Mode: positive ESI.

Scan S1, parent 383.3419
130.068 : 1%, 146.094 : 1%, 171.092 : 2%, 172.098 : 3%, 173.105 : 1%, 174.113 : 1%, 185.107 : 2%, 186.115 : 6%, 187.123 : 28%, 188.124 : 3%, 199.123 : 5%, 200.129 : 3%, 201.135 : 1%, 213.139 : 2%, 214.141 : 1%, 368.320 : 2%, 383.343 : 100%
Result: Tentative composition C26H43N2+. Retention 9.4 min.
Peaks: 171.092: C11H11N2+; 172.098: C11H12N2+•; 185.107: C12H13N2+; 186.115: C12H14N2+•; 187.123: C12H15N2+; 199.123: C13H15N2+; 213.139: C14H17N2+; 383.343: C26H43N2+ (precursor)

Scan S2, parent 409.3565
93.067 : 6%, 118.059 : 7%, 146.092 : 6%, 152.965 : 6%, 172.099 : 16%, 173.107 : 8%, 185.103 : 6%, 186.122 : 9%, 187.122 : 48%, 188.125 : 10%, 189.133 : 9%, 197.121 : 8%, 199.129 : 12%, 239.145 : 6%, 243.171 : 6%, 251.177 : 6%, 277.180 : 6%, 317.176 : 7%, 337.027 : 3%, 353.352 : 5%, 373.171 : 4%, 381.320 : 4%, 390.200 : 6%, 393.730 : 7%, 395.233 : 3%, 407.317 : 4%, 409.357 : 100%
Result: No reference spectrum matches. Ranked ion formulas (unconfirmed): C28H45N2+ 0.10. Retention 9.5 min.

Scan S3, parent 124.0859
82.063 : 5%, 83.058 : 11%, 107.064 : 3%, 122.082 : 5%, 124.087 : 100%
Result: Composition C6H10N3+; not identified further. This scan alone may not settle the call. Retention 9.5 min.

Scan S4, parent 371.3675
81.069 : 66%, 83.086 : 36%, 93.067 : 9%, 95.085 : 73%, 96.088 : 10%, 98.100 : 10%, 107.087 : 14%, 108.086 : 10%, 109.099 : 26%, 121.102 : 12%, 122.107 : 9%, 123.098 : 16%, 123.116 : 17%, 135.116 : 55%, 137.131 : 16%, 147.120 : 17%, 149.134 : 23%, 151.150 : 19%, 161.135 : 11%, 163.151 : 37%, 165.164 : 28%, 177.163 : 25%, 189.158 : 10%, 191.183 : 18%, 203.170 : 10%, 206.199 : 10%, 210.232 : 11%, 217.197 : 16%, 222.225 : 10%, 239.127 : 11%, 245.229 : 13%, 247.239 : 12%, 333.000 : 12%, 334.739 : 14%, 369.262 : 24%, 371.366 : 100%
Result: Tentative composition C27H47+. Retention 9.5 min.

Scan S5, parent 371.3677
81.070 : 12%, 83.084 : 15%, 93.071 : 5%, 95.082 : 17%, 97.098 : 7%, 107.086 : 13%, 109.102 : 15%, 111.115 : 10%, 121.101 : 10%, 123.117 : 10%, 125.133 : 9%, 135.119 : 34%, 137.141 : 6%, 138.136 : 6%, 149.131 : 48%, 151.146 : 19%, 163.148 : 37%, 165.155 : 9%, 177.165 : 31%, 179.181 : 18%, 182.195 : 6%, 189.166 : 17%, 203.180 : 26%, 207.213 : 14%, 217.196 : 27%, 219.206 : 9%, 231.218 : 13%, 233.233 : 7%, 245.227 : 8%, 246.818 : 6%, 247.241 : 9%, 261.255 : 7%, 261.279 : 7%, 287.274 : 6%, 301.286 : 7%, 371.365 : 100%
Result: Composition C27H47+; not identified further. This scan alone may not settle the call. Retention 9.5 min.

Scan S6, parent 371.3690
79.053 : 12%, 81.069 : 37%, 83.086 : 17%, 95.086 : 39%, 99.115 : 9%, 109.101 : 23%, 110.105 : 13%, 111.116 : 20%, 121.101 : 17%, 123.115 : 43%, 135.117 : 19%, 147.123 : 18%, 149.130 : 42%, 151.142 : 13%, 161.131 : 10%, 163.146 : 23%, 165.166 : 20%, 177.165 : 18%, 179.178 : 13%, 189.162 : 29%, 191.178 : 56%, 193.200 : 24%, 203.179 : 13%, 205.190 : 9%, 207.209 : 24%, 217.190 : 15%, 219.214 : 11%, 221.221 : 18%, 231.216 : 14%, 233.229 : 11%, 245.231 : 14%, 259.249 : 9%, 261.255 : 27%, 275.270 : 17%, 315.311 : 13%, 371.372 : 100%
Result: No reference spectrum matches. Formula: undetermined. Fragments with one fitting formula: 161.131 C12H17+, 147.123 C5H15N4O+, 135.117 C10H15+, 121.101 C9H13+, 111.116 C8H15+, 109.101 C8H13+, 95.086 C7H11+, 83.086 C6H11+. Retention 9.5 min.

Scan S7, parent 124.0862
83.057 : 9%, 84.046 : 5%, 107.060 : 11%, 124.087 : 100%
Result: Composition C6H10N3+; not identified further. This scan alone may not settle the call. Retention 9.6 min.

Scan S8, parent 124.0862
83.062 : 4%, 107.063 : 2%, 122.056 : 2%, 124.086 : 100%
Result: Tentative composition C6H10N3+. Retention 9.7 min.

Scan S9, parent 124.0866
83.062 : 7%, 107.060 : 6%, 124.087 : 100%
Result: Composition C6H10N3+; not identified further. This scan alone may not settle the call. Retention 9.7 min.

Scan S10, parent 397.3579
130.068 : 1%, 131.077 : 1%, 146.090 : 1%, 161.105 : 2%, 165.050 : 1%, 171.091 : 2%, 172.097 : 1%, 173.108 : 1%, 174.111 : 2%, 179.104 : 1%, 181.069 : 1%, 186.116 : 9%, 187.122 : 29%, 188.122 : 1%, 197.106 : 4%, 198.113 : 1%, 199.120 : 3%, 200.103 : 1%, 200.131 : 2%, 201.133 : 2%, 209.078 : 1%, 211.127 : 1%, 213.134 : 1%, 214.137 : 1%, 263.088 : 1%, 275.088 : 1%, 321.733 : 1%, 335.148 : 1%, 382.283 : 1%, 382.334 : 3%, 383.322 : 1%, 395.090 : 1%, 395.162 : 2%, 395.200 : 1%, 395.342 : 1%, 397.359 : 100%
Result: Tentative composition C27H45N2+. This scan alone may not settle the call. Retention 9.7 min.
Peaks: 171.091: C11H11N2+; 173.108: C11H13N2+; 187.122: C12H15N2+; 397.359: C27H45N2+ (precursor)

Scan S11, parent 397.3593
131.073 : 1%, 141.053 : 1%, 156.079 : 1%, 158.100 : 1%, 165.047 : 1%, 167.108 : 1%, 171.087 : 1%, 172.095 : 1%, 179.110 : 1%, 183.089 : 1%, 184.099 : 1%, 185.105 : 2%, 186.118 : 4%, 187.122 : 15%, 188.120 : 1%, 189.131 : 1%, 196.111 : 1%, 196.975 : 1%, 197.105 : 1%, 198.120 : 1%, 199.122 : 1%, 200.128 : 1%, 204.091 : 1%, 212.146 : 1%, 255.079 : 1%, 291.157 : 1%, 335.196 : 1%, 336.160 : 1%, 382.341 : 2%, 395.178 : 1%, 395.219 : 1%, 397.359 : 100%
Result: Tentative composition C27H45N2+. This scan alone may not settle the call. Retention 9.7 min.
Peaks: 156.079: C11H10N+; 187.122: C12H15N2+; 397.359: C27H45N2+ (precursor)

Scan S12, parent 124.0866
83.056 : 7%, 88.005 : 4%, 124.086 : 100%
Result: Composition C6H10N3+; not identified further. This scan alone may not settle the call. Retention 9.7 min.

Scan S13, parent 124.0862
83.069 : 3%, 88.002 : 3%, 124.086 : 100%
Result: Composition C6H10N3+; not identified further. This scan alone may not settle the call. Retention 9.8 min.

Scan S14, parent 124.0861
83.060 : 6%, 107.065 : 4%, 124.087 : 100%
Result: Composition C6H10N3+; not identified further. This scan alone may not settle the call. Retention 9.8 min.
Peaks: 83.060: C4H7N2+; 124.087: C6H10N3+ (precursor)

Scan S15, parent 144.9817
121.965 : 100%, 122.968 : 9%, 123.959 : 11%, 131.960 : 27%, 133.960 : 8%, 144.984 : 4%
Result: Reads as inorganic or metal-containing ion. Retention 9.8 min.

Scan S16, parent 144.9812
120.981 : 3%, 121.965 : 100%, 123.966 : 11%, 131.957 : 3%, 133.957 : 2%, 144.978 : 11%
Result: Tentative composition C2H7ClO3P+. Some main peaks are unassigned, so the spectrum may be mixed. Retention 9.8 min.

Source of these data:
Organism: Homo sapiens
Acquired on: maXis
Study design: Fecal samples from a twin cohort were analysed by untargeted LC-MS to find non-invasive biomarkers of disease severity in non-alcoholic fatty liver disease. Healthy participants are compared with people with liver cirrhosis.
Clinical group: healthy
Method: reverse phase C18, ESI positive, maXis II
Material: feces
Extract: methanol-water (1:1)
Dataset: twin study
